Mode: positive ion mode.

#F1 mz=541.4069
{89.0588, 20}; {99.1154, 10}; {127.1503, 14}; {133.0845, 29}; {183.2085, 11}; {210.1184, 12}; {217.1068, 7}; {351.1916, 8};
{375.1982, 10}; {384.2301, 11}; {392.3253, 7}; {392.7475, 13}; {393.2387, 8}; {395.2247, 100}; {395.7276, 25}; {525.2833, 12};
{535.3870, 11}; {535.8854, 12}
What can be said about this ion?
By mass alone: 99.1154 C7H15+, 89.0588 C4H9O2+. RT = 527 s

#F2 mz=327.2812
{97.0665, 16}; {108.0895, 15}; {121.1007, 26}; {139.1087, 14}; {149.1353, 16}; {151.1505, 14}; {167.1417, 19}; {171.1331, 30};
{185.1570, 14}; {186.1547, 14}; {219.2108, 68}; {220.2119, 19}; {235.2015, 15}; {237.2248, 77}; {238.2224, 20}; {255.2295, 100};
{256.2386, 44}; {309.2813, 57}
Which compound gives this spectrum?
By mass alone: 97.0665 C6H9O+. RT = 460 s

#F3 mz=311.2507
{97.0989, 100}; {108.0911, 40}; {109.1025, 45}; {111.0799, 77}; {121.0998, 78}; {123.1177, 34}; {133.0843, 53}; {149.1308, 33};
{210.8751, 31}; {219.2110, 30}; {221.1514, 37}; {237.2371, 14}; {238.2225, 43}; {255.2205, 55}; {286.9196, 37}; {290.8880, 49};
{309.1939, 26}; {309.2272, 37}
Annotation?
By mass alone: 123.1177 C9H15+, 109.1025 C8H13+. RT = 406 s

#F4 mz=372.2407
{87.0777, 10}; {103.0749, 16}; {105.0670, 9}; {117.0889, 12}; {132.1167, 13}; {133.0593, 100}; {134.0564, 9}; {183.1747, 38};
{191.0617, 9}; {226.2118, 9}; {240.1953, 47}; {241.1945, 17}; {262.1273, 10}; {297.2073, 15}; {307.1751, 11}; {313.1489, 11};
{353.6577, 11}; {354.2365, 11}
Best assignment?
Precursor loses C2H5NO2 to 297.2073, C5H8O4 to 240.1953. RT = 295 s

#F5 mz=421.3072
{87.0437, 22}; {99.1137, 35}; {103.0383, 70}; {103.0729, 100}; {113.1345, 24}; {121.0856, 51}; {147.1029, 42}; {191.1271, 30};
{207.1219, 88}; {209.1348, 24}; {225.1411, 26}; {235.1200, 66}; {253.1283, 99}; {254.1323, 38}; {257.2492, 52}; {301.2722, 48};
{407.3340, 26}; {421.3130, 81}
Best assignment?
By mass alone: 121.0856 C5H13O3+, 103.0383 C4H7O3+, 87.0437 C4H7O2+. RT = 398 s

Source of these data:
Sample origin: Homo sapiens
MS platform: maXis
Sample metadata: method: C18 reverse phase, ESI positive, maXis; material: facial skin swab; extract: ethanol-water 1:1; clinical group: healthy
Data set: Shiseido skin samples
